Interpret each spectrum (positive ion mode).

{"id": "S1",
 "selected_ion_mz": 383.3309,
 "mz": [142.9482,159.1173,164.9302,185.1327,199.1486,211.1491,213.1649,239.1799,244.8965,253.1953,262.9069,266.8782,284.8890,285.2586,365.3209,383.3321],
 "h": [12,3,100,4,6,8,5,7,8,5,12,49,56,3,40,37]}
Best ion formula, uncertain: C27H43O+. This ion alone may not settle the call. Some main peaks are unassigned, so the spectrum may be mixed.

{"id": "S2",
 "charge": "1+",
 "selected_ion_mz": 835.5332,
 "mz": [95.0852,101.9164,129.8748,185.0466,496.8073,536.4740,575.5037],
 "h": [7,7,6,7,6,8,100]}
C43H80O13P+; most likely C43H79O13P as [M+H]+. No structure assigned.
Assigned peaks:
- 575.5037 C37H67O4+
- 95.0852 C7H11+

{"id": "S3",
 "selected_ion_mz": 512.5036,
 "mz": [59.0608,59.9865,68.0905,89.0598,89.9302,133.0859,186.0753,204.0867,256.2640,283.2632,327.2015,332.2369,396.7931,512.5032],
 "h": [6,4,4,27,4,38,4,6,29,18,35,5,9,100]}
By mass alone: 89.0598 C4H9O2+, 59.0608 C2H7N2+. Possible markers: 89.0598 (polyethylene glycol unit).

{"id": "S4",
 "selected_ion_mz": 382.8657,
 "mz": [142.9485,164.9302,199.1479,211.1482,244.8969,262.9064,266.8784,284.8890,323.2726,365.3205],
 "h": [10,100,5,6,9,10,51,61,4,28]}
Likely inorganic or metal-containing ion.

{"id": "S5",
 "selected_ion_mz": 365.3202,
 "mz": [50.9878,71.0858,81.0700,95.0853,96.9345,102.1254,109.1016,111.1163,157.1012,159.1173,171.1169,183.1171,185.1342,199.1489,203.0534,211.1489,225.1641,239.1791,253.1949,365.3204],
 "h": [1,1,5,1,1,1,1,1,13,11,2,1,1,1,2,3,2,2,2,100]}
Best ion formula, uncertain: C27H41+.
Assigned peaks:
- 365.3204 precursor
- 253.1949 C19H25+
- 239.1791 C18H23+
- 225.1641 C17H21+
- 211.1489 C16H19+
- 199.1489 C15H19+
- 183.1171 C14H15+
- 171.1169 C13H15+
- 159.1173 C12H15+
- 157.1012 C12H13+
- 111.1163 C8H15+
- 109.1016 C8H13+
- 95.0853 C7H11+
- 81.0700 C6H9+
- 71.0858 C5H11+

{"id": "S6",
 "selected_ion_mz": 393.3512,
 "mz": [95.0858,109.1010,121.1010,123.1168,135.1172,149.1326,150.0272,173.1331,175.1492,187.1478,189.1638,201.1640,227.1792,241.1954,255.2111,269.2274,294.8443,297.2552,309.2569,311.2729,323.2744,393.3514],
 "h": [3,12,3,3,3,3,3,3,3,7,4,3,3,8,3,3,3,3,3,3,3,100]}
Best ion formula, uncertain: C29H45+. This ion alone may not settle the call.
Assigned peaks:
- 393.3514 precursor
- 323.2744 C24H35+ (C5H10 lost)
- 311.2729 C23H35+ (C6H10 lost)
- 309.2569 C23H33+ (C6H12 lost)
- 269.2274 C20H29+
- 255.2111 C19H27+
- 241.1954 C18H25+
- 227.1792 C17H23+
- 201.1640 C15H21+
- 189.1638 C14H21+
- 187.1478 C14H19+
- 175.1492 C13H19+
- 173.1331 C13H17+
- 149.1326 C11H17+
- 135.1172 C10H15+
- 123.1168 C9H15+
- 121.1010 C9H13+
- 109.1010 C8H13+
- 95.0858 C7H11+

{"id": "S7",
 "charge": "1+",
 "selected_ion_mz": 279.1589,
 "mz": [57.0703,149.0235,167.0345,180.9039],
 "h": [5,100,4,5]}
[M+H]+ of C16H22O4; best candidate, uncertain: MEHP, CCCCC(CC)COC(=O)c1ccccc1C(=O)O.
Chance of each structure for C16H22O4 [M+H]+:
- MEHP, CCCCC(CC)COC(=O)c1ccccc1C(=O)O 0.65
- Octyl hydrogen phthalate, CCCCCCCCOC(=O)c1ccccc1C(=O)O 0.04
- none of these 0.31
Assigned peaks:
- 167.0345 C8H7O4+
- 149.0235 C8H5O3+
- 57.0703 C4H9+

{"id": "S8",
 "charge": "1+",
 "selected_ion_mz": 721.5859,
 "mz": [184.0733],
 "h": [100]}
Best ion formula, uncertain: C39H82N2O7P+.
Assigned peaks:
- 184.0733 C5H15NO4P+

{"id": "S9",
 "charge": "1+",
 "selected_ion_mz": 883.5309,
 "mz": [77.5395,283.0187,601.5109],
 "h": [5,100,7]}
Tentatively the lipid PI 36:3 (C45H81O13P, [M+Na]+).
Assigned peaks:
- 283.0187 C6H13NaO9P+

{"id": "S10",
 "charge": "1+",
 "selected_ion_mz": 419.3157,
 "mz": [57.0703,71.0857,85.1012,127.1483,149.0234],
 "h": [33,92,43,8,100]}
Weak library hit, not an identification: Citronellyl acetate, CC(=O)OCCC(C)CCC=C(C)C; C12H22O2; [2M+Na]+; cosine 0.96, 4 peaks. Candidate ion formulas, none certain: C26H43O4+ (score 0.86, explains 78%). The first would be C26H42O4 as [M+H]+. Under C26H43O4+: peaks explained: 149.0234 C8H5O3+, 127.1483 C9H19+, 85.1012 C6H13+, 71.0857 C5H11+, 57.0703 C4H9+.

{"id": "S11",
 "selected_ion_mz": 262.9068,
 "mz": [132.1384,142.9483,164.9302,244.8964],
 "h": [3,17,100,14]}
Likely inorganic or metal-containing ion.

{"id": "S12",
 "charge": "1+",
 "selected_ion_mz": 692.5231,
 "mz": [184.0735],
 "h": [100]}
C37H75NO8P+; most likely C37H74NO8P as [M+H]+. No structure assigned. Class: Glycerophospholipids. This scan alone may not settle the call.
Assigned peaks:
- 184.0735 C5H15NO4P+

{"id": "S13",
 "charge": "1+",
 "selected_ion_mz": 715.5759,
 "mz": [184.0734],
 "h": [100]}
Likely the lipid SM 35:2;O2 (C40H79N2O6P, [M+H]+).
Assigned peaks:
- 184.0734 C5H15NO4P+

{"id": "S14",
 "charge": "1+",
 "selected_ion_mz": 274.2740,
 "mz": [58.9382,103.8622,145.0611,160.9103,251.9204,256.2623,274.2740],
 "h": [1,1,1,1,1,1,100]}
Best ion formula, uncertain: C16H36NO2+.

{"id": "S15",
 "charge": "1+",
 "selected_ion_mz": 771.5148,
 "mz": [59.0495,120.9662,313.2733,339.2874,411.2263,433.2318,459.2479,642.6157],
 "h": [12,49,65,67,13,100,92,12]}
Best ion formula, uncertain: C40H77NaO10P+.
Assigned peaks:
- 459.2479 C21H41NaO7P+
- 433.2318 C19H39NaO7P+
- 411.2263 C20H37NaO5P+
- 339.2874 C19H40NaO3+
- 313.2733 C19H37O3+
- 59.0495 C3H7O+

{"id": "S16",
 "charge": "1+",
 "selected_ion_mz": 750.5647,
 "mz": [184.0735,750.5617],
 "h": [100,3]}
C40H81NO9P+; most likely C40H80NO9P as [M+H]+. No structure assigned. Class: Glycerophospholipids.
Assigned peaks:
- 750.5617 precursor
- 184.0735 C5H15NO4P+

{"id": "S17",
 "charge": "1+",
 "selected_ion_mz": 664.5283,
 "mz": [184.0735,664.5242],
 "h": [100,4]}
C36H75NO7P+; most likely C36H74NO7P as [M+H]+. No structure assigned. Class: Glycerophospholipids.
Assigned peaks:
- 664.5242 precursor
- 184.0735 C5H15NO4P+

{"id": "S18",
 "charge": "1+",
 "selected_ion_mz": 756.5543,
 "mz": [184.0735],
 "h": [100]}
C42H79NO8P+; most likely C42H78NO8P as [M+H]+. No structure assigned.
Assigned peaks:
- 184.0735 C5H15NO4P+

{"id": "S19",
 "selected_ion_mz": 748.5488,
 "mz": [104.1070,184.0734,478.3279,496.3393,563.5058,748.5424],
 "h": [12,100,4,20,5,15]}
Tentatively the lipid PC 32:1;O (C40H78NO9P, [M+H]+).
Assigned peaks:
- 748.5424 precursor
- 563.5058 C36H67O4+
- 496.3393 C24H51NO7P+
- 478.3279 C24H49NO6P+
- 184.0734 C5H15NO4P+
- 104.1070 C5H14NO+

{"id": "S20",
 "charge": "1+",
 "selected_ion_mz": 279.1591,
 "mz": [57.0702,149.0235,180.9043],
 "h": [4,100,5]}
[M+H]+ of C16H22O4; a weak lead is Dibutyl phthalate, CCCCOC(=O)c1ccccc1C(=O)OCCCC or something close to it.
Chance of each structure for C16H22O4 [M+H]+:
- Dibutyl phthalate, CCCCOC(=O)c1ccccc1C(=O)OCCCC 0.67
- Diisobutyl phthalate, CC(C)COC(=O)c1ccccc1C(=O)OCC(C)C 0.09
- none of these 0.24
Assigned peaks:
- 149.0235 C8H5O3+

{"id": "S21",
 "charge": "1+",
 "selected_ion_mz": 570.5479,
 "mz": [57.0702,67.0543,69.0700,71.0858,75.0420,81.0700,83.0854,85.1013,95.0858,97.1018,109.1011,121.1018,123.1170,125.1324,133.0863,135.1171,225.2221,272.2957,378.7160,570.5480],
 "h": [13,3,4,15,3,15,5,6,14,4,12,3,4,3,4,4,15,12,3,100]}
Candidate ion formulas, none certain: C35H72NO4+ (score 0.80, explains 93%). Under C35H72NO4+: fragment formulas: 272.2957 C17H38NO+, 225.2221 C15H29O+, 135.1171 C10H15+, 125.1324 C9H17+, 123.1170 C9H15+, 121.1018 C9H13+, 109.1011 C8H13+, 97.1018 C7H13+, 95.0858 C7H11+, 85.1013 C6H13+, 83.0854 C6H11+, 81.0700 C6H9+, 71.0858 C5H11+, 69.0700 C5H9+, 67.0543 C5H7+, 57.0702 C4H9+.

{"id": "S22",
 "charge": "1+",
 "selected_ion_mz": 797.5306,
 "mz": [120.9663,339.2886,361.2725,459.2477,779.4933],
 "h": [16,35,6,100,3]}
Best ion formula, uncertain: C42H79NaO10P+.
Assigned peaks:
- 459.2477 C21H41NaO7P+

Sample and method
Organism: Homo sapiens
MS platform: Thermo Q Exactive Orbitrap
Study design: Lipidomics of prostate cancer 22Rv1 cells comparing control with two CRISPR knockouts of THEM6, a gene linked to treatment resistance and lipid homeostasis. Each cell line was extracted in three biological replicates with three technical injections each.
Preparation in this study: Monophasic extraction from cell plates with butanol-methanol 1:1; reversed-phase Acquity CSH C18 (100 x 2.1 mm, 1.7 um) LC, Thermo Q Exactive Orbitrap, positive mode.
Run details: genotype: wild type control; strain: 22Rv1; material: prostate cancer cells; extract: butanol-methanol 1:1
Project: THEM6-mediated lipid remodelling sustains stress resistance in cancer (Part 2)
